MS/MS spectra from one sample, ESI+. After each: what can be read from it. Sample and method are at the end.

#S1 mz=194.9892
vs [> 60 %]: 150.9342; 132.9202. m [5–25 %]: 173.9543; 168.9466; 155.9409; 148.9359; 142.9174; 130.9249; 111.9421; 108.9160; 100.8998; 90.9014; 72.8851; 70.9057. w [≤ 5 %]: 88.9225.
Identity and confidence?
Reads as inorganic or metal-containing ion. Confidence 0.80. RT = 0.0 min

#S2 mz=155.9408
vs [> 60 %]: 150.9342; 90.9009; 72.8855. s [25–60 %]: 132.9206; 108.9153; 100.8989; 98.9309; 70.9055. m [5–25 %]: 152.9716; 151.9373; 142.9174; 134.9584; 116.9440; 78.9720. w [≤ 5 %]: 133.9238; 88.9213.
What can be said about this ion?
Reads as inorganic or metal-containing ion. Confidence 0.80. RT = 0.1 min

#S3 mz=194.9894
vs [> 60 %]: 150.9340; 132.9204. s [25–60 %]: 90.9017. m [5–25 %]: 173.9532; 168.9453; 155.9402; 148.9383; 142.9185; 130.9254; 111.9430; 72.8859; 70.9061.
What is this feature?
Reads as inorganic or metal-containing ion. Confidence 0.80. RT = 0.1 min

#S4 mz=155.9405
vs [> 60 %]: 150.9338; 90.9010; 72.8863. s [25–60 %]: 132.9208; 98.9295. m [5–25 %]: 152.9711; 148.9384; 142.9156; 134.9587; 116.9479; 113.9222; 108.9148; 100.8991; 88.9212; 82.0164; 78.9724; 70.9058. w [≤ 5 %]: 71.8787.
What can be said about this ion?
Reads as inorganic or metal-containing ion. Confidence 0.80. RT = 0.1 min

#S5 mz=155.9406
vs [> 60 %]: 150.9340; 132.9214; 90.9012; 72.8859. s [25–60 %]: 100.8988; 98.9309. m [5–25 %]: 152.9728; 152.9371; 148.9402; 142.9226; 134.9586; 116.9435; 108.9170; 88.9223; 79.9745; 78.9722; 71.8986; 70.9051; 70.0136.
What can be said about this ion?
Reads as inorganic or metal-containing ion. Confidence 0.80. RT = 0.1 min

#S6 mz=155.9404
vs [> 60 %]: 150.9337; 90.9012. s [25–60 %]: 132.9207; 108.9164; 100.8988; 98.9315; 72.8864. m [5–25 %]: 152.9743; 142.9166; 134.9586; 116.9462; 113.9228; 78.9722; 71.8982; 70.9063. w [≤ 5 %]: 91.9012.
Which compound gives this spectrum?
Reads as inorganic or metal-containing ion. Confidence 0.80. RT = 0.1 min

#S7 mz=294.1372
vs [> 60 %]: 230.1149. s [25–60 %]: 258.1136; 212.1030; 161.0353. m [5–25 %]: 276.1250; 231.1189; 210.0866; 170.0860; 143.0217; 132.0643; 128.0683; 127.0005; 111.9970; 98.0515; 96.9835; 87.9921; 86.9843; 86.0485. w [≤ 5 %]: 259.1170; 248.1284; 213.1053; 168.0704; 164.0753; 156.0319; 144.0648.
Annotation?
Mass differences fit H2O to 276.1250, 2 H2O to 258.1136. Small ions: 132.0643 C5H10NO3+. No formula scored well. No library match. RT = 0.4 min

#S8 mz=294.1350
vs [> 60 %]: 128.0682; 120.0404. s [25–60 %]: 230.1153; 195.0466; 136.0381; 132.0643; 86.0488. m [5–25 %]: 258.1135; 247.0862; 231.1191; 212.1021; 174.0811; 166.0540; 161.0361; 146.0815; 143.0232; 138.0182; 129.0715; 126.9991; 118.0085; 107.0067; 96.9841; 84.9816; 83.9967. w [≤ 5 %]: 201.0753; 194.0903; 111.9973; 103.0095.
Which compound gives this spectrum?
Mass differences fit 2 H2O to 258.1135. Small ions: 146.0815 C6H12NO3+, 132.0643 C5H10NO3+. No formula scored well. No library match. RT = 0.5 min

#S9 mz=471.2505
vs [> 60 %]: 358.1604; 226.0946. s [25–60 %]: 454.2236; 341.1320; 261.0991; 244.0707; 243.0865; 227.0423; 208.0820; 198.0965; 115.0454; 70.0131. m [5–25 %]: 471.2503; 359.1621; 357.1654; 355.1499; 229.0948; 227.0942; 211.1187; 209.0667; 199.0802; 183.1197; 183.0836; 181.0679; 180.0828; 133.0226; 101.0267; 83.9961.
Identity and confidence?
Mass differences fit NH3 to 454.2236. Formula candidates: C23H39N2O6S+, score 0.19. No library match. RT = 0.6 min

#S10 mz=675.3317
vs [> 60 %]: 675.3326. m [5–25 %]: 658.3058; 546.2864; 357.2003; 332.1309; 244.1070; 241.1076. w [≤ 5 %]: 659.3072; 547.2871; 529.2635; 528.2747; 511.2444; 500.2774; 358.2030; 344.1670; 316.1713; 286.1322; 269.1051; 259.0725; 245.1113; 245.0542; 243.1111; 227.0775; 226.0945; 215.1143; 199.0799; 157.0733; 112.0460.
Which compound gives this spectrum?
Mass differences fit NH3 to 658.3058, C5H7NO3 to 546.2864. Formula candidates: C26H51N4O16+, score 0.22; C29H52N2NaO14+, score 0.09. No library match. RT = 0.7 min

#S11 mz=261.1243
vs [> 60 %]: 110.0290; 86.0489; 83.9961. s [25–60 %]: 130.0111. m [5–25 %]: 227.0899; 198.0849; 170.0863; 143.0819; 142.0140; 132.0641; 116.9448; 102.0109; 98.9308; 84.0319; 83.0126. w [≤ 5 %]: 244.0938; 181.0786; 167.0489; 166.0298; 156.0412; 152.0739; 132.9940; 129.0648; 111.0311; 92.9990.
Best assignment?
Small ions: 83.0126 C4H3O2+. No formula scored well. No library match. RT = 0.8 min

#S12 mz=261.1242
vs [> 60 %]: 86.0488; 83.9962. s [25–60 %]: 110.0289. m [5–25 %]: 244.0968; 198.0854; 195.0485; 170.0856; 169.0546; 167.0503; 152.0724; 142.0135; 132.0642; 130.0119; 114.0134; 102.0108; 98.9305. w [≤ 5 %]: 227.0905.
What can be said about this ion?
Formula candidates: C14H17N2O3+, score 0.94. Top candidate: [M+H]+ of C14H16N2O3. Under C14H17N2O3+: main product ions: 244.0968 C14H14NO3+, 167.0503 C12H7O+, 132.0642 C5H10NO3+. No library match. RT = 0.9 min

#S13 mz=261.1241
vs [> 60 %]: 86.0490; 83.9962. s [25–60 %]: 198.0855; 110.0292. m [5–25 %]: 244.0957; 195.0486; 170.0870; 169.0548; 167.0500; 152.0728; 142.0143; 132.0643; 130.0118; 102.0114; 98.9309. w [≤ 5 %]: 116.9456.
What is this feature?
Mass differences fit NH3 to 244.0957. Small ions: 132.0643 C5H10NO3+. No formula scored well. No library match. RT = 0.9 min

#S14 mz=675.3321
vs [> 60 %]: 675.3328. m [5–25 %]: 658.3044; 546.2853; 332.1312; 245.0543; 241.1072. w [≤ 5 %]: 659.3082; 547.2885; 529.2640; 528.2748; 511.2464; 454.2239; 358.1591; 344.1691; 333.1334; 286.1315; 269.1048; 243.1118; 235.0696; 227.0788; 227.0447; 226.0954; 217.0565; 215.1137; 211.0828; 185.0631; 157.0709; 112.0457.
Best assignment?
Mass differences fit NH3 to 658.3044, C5H7NO3 to 546.2853. No formula scored well. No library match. RT = 0.9 min

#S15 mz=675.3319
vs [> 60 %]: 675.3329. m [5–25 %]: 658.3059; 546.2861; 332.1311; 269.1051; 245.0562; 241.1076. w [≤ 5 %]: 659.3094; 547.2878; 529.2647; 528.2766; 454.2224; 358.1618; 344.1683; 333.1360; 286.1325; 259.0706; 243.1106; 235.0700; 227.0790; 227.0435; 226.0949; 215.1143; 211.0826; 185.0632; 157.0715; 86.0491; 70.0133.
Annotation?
Mass differences fit NH3 to 658.3059, C5H7NO3 to 546.2861. No formula scored well. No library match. RT = 1.0 min

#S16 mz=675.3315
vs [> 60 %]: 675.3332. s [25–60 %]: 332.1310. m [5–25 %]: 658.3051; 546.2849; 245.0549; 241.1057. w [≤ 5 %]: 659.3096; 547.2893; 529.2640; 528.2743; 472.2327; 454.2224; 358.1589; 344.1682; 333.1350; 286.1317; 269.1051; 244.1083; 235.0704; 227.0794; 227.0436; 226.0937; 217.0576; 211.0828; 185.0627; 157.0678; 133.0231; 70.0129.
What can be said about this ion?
Mass differences fit NH3 to 658.3051, C5H7NO3 to 546.2849. No formula scored well. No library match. RT = 1.0 min

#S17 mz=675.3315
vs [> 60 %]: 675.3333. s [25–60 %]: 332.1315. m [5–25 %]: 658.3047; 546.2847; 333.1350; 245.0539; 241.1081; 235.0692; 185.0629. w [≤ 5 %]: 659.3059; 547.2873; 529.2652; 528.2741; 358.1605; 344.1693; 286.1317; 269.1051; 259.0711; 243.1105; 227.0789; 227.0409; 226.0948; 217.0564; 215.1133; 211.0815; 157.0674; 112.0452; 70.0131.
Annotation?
Mass differences fit NH3 to 658.3047, C5H7NO3 to 546.2847. No formula scored well. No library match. RT = 1.0 min

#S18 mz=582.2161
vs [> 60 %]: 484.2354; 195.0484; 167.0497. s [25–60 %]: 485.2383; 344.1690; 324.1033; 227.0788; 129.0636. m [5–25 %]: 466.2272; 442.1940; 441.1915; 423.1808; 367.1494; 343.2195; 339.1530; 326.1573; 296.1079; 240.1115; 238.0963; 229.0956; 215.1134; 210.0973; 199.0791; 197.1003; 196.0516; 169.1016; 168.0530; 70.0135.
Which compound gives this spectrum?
Mass differences fit H3PO4 to 484.2354, C2H8NO4P to 441.1915. Small ions: 169.1016 C13H13+. No formula scored well. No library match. RT = 1.2 min

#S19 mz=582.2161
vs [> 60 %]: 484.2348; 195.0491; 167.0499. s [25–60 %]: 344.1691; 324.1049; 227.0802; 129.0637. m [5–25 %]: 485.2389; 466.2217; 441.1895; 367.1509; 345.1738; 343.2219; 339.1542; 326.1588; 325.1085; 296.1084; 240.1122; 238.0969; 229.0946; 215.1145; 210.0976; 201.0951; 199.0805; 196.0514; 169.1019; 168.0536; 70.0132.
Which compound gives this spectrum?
Mass differences fit H3PO4 to 484.2348. Small ions: 169.1019 C13H13+. No formula scored well. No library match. RT = 1.2 min

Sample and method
Organism: Pseudomonas fluorescens
Mass spectrometer: impact HD
Preparation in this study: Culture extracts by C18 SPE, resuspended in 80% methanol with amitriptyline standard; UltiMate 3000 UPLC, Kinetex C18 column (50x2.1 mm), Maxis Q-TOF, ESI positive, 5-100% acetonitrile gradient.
Run details: strain: DSM 106121; setting: growth temperature 28 C; medium: DSMZ medium 535; extract: water
Title: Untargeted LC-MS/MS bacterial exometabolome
